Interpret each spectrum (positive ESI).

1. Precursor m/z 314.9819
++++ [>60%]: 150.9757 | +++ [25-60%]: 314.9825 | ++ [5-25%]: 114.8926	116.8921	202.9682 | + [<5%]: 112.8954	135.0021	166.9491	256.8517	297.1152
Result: Reads as inorganic or metal-containing ion. (p = 0.80). Eluted at 23 s.

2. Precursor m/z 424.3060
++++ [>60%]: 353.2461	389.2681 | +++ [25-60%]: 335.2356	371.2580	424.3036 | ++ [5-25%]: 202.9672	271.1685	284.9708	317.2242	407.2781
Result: Tentatively 7-Ketodeoxycholic acid, CC(CCC(=O)O)C1CCC2C3C(=O)CC4CC(O)CCC4(C)C3CC(O)C12C (C24H38O5, [M+NH4]+). Class: Steroids and steroid derivatives. (p = 0.63). Eluted at 25 s.
Structure candidates for C24H38O5 [M+NH4]+, most likely first: 7-Ketodeoxycholic acid, CC(CCC(=O)O)C1CCC2C3C(=O)CC4CC(O)CCC4(C)C3CC(O)C12C (63%) | not listed (37%)
Assigned peaks: m/z 335.2356 C24H31O+ loss of H11NO4 | m/z 353.2461 C24H33O2+ loss of H9NO3 | m/z 371.2580 C24H35O3+ loss of 2 H2O + NH3 | m/z 389.2681 C24H37O4+ loss of H2O + NH3 | m/z 407.2781 C24H39O5+ loss of NH3 | m/z 424.3036 precursor

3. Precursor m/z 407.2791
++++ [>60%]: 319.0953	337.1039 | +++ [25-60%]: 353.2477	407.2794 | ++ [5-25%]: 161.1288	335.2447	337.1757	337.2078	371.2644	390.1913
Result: C24H39O5+; most likely C24H38O5 as [M+H]+. No structure assigned. Much of the strong signal is not assigned to this ion. Eluted at 28 s.

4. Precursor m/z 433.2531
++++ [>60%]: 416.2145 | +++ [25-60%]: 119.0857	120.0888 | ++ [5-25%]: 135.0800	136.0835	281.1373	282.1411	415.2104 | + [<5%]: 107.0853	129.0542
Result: By mass alone: 119.0857 C9H11+. Tentative formulas, best first: C20H37N2O8+ (score 0.16, explains 85%). Eluted at 33 s.

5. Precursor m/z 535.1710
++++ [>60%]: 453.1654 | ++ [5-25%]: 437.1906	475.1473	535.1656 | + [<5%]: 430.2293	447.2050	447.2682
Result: Neutral losses: C2H4O2 to 475.1473. Tentative formulas, best first: C19H37O13P2+ (score 0.15, explains 88%). Eluted at 48 s.

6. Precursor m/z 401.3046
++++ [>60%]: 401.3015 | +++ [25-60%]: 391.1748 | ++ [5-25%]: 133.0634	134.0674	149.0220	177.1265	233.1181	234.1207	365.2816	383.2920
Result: Best ion formula, uncertain: C26H41O3+. Eluted at 66 s.

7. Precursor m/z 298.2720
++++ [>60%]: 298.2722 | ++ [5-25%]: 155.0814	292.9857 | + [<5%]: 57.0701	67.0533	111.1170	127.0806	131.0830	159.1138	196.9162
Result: By mass alone: 57.0701 C4H9+. Eluted at 113 s.

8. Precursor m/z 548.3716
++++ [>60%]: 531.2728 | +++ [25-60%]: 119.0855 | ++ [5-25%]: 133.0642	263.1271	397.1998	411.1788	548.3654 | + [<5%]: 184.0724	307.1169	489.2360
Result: Ion formula C28H55NO7P+; adduct and structure open. Much of the strong signal is not assigned to this ion. Eluted at 125 s.

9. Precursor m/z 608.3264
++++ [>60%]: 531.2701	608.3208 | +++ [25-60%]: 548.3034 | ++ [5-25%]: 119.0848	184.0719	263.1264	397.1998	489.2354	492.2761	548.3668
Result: Neutral losses: C2H4O2 to 548.3034. By mass alone: 119.0848 C9H11+. Eluted at 125 s.

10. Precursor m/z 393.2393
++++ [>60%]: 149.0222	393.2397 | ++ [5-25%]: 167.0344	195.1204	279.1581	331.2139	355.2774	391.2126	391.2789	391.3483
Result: Ion formula C21H38KO4+; adduct and structure open. This ion alone may not settle the call. Eluted at 134 s.

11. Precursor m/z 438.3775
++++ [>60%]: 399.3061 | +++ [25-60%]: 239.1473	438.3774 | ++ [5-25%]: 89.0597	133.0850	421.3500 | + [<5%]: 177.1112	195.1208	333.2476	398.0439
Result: C23H52NO6+; most likely C23H48O6 as [M+NH4]+. No structure assigned. Much of the strong signal is not assigned to this ion. Eluted at 134 s.

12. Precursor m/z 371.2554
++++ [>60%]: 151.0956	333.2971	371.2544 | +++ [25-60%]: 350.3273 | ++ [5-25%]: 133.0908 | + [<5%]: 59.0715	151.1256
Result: Best ion formula, uncertain: C19H40KO4+. This ion alone may not settle the call. Eluted at 136 s.

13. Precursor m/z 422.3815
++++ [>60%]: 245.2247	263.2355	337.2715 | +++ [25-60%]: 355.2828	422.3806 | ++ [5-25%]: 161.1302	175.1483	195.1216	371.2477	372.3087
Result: Unassigned. Eluted at 137 s.

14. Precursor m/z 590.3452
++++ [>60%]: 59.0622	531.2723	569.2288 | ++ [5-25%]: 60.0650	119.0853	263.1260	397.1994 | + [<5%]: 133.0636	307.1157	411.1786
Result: Neutral losses: C3H9N to 531.2723. By mass alone: 119.0853 C9H11+. Eluted at 174 s.

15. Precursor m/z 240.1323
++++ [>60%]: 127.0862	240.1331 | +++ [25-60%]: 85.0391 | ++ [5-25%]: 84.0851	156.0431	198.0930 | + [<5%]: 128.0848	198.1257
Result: Best ion formula, uncertain: C11H18N3O3+. (p = 0.59). Eluted at 179 s.
Assigned peaks: m/z 85.0391 C3H5N2O+ loss of C8H13NO2 | m/z 127.0862 C6H11N2O+ loss of C5H7NO2 | m/z 240.1331 precursor

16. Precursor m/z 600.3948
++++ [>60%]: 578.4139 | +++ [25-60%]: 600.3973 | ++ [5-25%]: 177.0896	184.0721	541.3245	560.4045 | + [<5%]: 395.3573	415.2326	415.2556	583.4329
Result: Best ion formula, uncertain: C30H60NNaO7P+. A better scan would help confirm this. Eluted at 208 s.

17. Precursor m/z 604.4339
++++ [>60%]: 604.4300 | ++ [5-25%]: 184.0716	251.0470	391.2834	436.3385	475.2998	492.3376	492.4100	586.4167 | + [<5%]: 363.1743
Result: Probably PC O-24:2, C32H62NO7P, as [M+H]+. (p = 0.87). Eluted at 225 s.
Assigned peaks: m/z 184.0716 C5H15NO4P+ | m/z 492.3376 C29H49O4P+• | m/z 604.4300 precursor

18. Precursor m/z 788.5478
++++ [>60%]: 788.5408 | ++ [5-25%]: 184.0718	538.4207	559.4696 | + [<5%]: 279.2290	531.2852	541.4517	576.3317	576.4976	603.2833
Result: Best ion formula, uncertain: C42H79NO10P+. A better scan would help confirm this. (p = 0.85). Eluted at 230 s.
Assigned peaks: m/z 184.0718 C5H15NO4P+ | m/z 538.4207 C28H61NO6P+ | m/z 559.4696 C36H63O4+ | m/z 576.3317 C28H51NO9P+ | m/z 576.4976 C36H66NO4+ | m/z 788.5408 precursor

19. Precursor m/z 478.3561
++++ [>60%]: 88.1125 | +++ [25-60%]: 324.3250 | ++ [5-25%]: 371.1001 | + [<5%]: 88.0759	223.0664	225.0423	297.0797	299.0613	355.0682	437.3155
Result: By mass alone: 88.1125 C5H14N+. Tentative formulas, best first: C25H52NO5S+ (score 0.17, explains 71%). Eluted at 270 s.

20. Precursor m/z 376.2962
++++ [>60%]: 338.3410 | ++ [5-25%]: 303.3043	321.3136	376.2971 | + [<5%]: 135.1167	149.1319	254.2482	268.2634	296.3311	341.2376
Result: Best ion formula, uncertain: C22H43KNO+. This ion alone may not settle the call. Much of the strong signal is not assigned to this ion. Eluted at 273 s.

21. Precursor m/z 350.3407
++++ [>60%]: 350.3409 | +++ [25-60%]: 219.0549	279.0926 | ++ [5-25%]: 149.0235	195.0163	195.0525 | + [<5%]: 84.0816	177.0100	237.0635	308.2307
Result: By mass alone: 84.0816 C5H10N+. Eluted at 300 s.

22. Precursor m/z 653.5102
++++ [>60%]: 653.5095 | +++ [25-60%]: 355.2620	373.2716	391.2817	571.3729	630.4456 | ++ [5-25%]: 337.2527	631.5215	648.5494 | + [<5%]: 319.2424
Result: Best ion formula, uncertain: C42H69O5+. (p = 0.76). Eluted at 313 s.
Assigned peaks: m/z 319.2424 C24H31+ | m/z 337.2527 C24H33O+ | m/z 355.2620 C24H35O2+ | m/z 373.2716 C24H37O3+ | m/z 391.2817 C24H39O4+ | m/z 653.5095 precursor

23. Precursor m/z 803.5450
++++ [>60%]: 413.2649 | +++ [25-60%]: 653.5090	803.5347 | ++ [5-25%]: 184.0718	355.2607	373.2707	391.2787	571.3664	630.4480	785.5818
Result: Best ion formula, uncertain: C48H76NaO8+. (p = 0.55). Eluted at 314 s.
Assigned peaks: m/z 391.2787 C22H40NaO4+ | m/z 803.5347 precursor

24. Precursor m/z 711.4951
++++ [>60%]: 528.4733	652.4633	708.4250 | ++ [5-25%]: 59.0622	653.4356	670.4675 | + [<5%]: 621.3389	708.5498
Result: Best ion formula, uncertain: C42H67N2O7+. This ion alone may not settle the call. Eluted at 329 s.

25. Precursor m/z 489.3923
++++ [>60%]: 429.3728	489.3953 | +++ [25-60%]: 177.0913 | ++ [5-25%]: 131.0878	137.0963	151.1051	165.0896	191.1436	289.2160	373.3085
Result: Ion formula C31H53O4+; adduct and structure open. A better scan would help confirm this. (p = 0.94). Eluted at 348 s.
Assigned peaks: m/z 137.0963 C9H13O+ | m/z 165.0896 C10H13O2+ | m/z 177.0913 C11H13O2+ | m/z 191.1436 C13H19O+ | m/z 289.2160 C19H29O2+ | m/z 373.3085 C25H41O2+ loss of C6H12O2 | m/z 429.3728 C29H49O2+ loss of C2H4O2 | m/z 489.3953 precursor

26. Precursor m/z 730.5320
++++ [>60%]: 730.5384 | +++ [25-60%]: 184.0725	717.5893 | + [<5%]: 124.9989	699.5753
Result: Best ion formula, uncertain: C40H77NO8P+. (p = 0.53). Eluted at 348 s.
Assigned peaks: m/z 184.0725 C5H15NO4P+ | m/z 730.5384 precursor

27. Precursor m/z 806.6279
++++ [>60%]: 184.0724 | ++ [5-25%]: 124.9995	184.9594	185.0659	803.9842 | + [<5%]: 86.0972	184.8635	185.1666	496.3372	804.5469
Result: Best ion formula, uncertain: C44H89NO9P+. (p = 0.59). Eluted at 367 s.
Assigned peaks: m/z 124.9995 C2H6O4P+ | m/z 184.0724 C5H15NO4P+ | m/z 496.3372 C24H51NO7P+

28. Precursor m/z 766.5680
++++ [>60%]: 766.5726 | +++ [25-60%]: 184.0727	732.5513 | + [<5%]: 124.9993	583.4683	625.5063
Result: Best ion formula, uncertain: C44H81NO7P+. Class: Glycerophospholipids. A better scan would help confirm this. (p = 0.86). Eluted at 369 s.
Assigned peaks: m/z 184.0727 C5H15NO4P+ | m/z 766.5726 precursor

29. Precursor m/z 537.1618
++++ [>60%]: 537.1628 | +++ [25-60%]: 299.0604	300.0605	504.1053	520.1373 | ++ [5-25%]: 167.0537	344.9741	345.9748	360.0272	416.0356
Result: Reads as siloxane background ion. (p = 0.95). Eluted at 417 s.

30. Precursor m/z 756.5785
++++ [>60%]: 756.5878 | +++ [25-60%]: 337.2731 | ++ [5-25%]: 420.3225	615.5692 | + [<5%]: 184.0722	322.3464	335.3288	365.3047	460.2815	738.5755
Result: Tentative formulas, best first: C46H78NO7+ (score 0.09, explains 92%). Eluted at 474 s.

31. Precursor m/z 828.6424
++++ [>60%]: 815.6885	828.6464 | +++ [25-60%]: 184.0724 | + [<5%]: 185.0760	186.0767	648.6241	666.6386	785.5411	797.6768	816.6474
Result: Best ion formula, uncertain: C47H91NO8P+. Eluted at 477 s.

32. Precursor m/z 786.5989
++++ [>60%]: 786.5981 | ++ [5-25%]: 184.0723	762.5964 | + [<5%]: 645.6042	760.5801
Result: Best ion formula, uncertain: C44H85NO8P+. Class: Glycerophospholipids. (p = 0.89). Eluted at 489 s.
Assigned peaks: m/z 184.0723 C5H15NO4P+ | m/z 760.5801 C42H83NO8P+ loss of C2H2 | m/z 786.5981 precursor

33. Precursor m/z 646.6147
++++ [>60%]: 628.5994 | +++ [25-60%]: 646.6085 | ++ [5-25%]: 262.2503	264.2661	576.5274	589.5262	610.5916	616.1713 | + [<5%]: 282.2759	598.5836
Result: C42H80NO3+; most likely C42H79NO3 as [M+H]+. No structure assigned. Class: Sphingolipids. A better scan would help confirm this. (p = 0.87). Eluted at 491 s.
Assigned peaks: m/z 264.2661 C18H34N+ | m/z 610.5916 C42H76NO+ loss of 2 H2O | m/z 628.5994 C42H78NO2+ loss of H2O | m/z 646.6085 precursor

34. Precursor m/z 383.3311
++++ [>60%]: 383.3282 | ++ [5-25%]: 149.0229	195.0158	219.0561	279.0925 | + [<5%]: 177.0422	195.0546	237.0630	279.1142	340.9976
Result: Best ion formula, uncertain: C27H43O+. The call may need more than this one scan. Eluted at 493 s.

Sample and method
Organism or sample type: Mus musculus
Sample metadata: time: 10 months; material: plasma; treatment: maternal control diet plus BPA
Dataset: Metabolomics Workbench ST000670 - GNPS - Exposure to high fat diets and bisphenol
Repository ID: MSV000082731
